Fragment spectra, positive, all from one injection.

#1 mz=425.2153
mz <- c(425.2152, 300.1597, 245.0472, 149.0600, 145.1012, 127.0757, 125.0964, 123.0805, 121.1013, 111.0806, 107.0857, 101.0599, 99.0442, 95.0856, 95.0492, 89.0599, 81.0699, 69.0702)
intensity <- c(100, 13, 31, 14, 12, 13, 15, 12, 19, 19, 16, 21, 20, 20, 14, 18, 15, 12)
label <- c("C20H34NaO8+ precursor", NA, NA, "C9H9O2+", "C11H13+", "C7H11O2+", "C8H13O+", "C8H11O+", "C9H13+", "C7H11O+", "C8H11+", "C5H9O2+", "C5H7O2+", "C7H11+", "C6H7O+", "C4H9O2+", "C6H9+", "C5H9+")
Annotation: Tentative composition C20H34NaO8+. Another ion of the same compound would help confirm this. It comes off at 248 s.

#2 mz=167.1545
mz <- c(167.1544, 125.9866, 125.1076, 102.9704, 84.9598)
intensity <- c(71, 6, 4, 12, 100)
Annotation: Tentative composition C10H19N2+. The call may need more than this one scan. Much of the strong signal is not assigned to this ion. It comes off at 252 s.

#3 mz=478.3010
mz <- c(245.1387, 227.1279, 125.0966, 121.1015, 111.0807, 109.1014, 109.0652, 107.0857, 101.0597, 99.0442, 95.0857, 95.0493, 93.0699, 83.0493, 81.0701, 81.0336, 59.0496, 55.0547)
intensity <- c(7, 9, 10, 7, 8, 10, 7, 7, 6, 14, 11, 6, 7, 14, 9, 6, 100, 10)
label <- c("C12H21O5+", "C12H19O4+", "C8H13O+", "C9H13+", "C7H11O+", "C8H13+", "C7H9O+", "C8H11+", "C5H9O2+", "C5H7O2+", "C7H11+", "C6H7O+", "C7H9+", "C5H7O+", "C6H9+", "C5H5O+", "C3H7O+", "C4H7+")
Annotation: Ion C23H44NO9+, likely [M+NH4]+ of C23H40O9; structure open. A better scan would help confirm this. It comes off at 239 s.

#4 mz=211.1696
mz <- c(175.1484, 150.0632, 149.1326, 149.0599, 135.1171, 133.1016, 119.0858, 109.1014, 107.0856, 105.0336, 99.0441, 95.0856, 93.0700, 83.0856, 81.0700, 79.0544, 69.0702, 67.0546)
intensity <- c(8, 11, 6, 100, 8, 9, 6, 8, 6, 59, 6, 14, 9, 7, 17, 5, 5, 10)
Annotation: Ion C13H23O2+, likely [M+H]+ of C13H22O2; structure open. Much of the strong signal is not assigned to this ion. It comes off at 251 s.

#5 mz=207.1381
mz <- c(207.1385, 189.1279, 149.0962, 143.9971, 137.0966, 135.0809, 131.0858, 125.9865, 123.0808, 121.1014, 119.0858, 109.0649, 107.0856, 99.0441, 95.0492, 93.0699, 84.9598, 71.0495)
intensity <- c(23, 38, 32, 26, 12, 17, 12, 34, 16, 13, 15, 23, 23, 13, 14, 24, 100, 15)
label <- c("C13H19O2+ precursor", "C13H17O+", "C10H13O+", NA, "C9H13O+", "C9H11O+", "C10H11+", NA, "C8H11O+", "C9H13+", "C9H11+", "C7H9O+", "C8H11+", "C5H7O2+", "C6H7O+", "C7H9+", NA, "C4H7O+")
Annotation: Composition C13H19O2+; not identified further. It comes off at 247 s.

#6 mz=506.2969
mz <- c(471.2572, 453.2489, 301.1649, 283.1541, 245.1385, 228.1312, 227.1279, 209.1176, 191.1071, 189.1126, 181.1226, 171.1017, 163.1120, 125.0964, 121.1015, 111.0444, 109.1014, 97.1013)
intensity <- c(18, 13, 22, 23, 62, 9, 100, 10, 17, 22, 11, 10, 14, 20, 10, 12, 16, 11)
label <- c(NA, "C24H37O8+", "C15H25O6+", "C15H23O5+", "C12H21O5+", NA, "C12H19O4+", "C12H17O3+", "C12H15O2+", "C9H17O4+", "C11H17O2+", "C9H15O3+", "C11H15O+", "C8H13O+", "C9H13+", "C6H7O2+", "C8H13+", "C7H13+")
Annotation: Tentative composition C24H44NO10+. It comes off at 244 s.

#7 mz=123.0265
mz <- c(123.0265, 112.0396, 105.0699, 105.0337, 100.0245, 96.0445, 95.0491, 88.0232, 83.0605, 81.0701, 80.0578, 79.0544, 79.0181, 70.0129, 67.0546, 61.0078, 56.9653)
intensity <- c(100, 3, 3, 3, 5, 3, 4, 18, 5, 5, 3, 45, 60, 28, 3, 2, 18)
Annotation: No confident match or formula. It comes off at 241 s.

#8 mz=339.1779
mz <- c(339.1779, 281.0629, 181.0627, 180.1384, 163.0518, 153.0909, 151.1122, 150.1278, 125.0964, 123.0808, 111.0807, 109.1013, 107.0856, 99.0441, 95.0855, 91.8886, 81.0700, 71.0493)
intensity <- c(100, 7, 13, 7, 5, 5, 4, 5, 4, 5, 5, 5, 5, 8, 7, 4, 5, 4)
label <- c("C16H28NaO6+ precursor", NA, NA, NA, NA, "C9H13O2+", "C10H15O+", NA, "C8H13O+", "C8H11O+", "C7H11O+", "C8H13+", "C8H11+", "C5H7O2+", "C7H11+", NA, "C6H9+", "C4H7O+")
Annotation: Ion C16H28NaO6+, likely [M+Na]+ of C16H28O6; structure open. Another ion of the same compound would help confirm this. It comes off at 248 s.

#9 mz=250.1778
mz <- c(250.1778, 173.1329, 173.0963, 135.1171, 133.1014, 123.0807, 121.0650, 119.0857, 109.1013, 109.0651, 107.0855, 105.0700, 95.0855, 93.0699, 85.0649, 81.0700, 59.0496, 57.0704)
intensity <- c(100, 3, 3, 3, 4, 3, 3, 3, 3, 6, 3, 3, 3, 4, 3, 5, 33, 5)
label <- c("C13H25NNaO2+ precursor", "C13H17+", NA, "C10H15+", "C10H13+", "C8H11O+", "C8H9O+", "C9H11+", "C8H13+", "C7H9O+", "C8H11+", "C8H9+", "C7H11+", "C7H9+", "C5H9O+", "C6H9+", "C3H7O+", "C4H9+")
Annotation: Tentatively 13-aminotridec-8-enoic acid, NCCCCC=CCCCCCCC(=O)O or a related isomer (C13H25NO2, [M+Na]+). Likely class: Fatty Acyls. Another ion of the same compound would help confirm this. It comes off at 244 s.

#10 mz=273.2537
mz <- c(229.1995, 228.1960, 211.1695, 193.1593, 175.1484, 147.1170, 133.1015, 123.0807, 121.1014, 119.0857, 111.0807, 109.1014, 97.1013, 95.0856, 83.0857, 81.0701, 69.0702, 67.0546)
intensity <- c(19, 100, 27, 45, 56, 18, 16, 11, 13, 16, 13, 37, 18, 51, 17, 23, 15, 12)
label <- c(NA, "C13H26NO2+", NA, NA, NA, "C11H15+", "C10H13+", "C8H11O+", "C9H13+", "C9H11+", "C7H11O+", "C8H13+", "C7H13+", "C7H11+", "C6H11+", "C6H9+", "C5H9+", "C5H7+")
Annotation: Tentative composition C15H33N2O2+. The call may need more than this one scan. It comes off at 245 s.

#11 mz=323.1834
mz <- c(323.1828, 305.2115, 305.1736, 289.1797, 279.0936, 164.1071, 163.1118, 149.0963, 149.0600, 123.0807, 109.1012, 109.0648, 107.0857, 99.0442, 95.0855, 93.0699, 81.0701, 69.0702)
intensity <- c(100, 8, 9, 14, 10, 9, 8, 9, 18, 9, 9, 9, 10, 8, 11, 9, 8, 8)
label <- c("C16H28NaO5+ precursor", NA, "C16H26NaO4+", NA, NA, NA, "C11H15O+", "C10H13O+", "C9H9O2+", "C8H11O+", "C8H13+", "C7H9O+", "C8H11+", "C5H7O2+", "C7H11+", "C7H9+", "C6H9+", "C5H9+")
Annotation: Tentative composition C16H28NaO5+. Another ion of the same compound would help confirm this. It comes off at 253 s.

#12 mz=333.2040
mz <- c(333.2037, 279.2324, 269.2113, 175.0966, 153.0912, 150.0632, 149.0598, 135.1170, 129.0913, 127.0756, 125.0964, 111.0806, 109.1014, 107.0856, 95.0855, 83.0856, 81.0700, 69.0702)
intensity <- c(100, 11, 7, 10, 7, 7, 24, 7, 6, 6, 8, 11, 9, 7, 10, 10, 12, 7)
label <- c("C18H30NaO4+ precursor", NA, "C16H29O3+", "C8H15O4+", "C9H13O2+", NA, "C9H9O2+", "C10H15+", "C7H13O2+", "C7H11O2+", "C8H13O+", "C7H11O+", "C8H13+", "C8H11+", "C7H11+", "C6H11+", "C6H9+", "C5H9+")
Annotation: Tentative composition C18H30NaO4+. Another ion of the same compound would help confirm this. It comes off at 253 s.

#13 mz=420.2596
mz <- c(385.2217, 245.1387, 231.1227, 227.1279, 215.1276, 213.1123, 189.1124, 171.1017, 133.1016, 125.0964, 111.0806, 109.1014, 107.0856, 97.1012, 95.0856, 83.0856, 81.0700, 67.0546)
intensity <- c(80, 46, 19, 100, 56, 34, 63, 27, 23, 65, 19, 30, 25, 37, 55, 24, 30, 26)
label <- c("C20H33O7+", "C12H21O5+", "C11H19O5+", "C12H19O4+", "C11H19O4+", "C11H17O4+", "C9H17O4+", "C9H15O3+", "C10H13+", "C8H13O+", "C7H11O+", "C8H13+", "C8H11+", "C7H13+", "C7H11+", "C6H11+", "C6H9+", "C5H7+")
Annotation: Tentative composition C20H38NO8+. It comes off at 247 s.

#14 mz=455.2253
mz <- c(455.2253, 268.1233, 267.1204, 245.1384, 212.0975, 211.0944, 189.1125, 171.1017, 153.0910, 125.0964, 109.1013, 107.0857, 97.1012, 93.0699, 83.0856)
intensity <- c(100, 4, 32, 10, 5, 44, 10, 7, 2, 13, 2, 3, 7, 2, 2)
label <- c("C21H36NaO9+ precursor", NA, "C12H20NaO5+", "C12H21O5+", NA, "C9H16NaO4+", "C9H17O4+", "C9H15O3+", "C9H13O2+", "C8H13O+", "C8H13+", "C8H11+", "C7H13+", "C7H9+", "C6H11+")
Annotation: Tentative composition C21H36NaO9+. It comes off at 239 s.

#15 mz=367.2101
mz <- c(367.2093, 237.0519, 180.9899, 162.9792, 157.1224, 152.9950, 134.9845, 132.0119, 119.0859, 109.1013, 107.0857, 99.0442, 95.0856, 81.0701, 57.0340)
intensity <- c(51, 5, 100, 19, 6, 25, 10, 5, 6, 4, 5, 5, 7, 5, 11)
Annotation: By mass alone: 157.1224 C9H17O2+, 119.0859 C9H11+, 95.0856 C7H11+, 81.0701 C6H9+, 57.0340 C3H5O+. It comes off at 250 s.

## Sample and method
Species: Homo sapiens
Instrument: Q Exactive
Study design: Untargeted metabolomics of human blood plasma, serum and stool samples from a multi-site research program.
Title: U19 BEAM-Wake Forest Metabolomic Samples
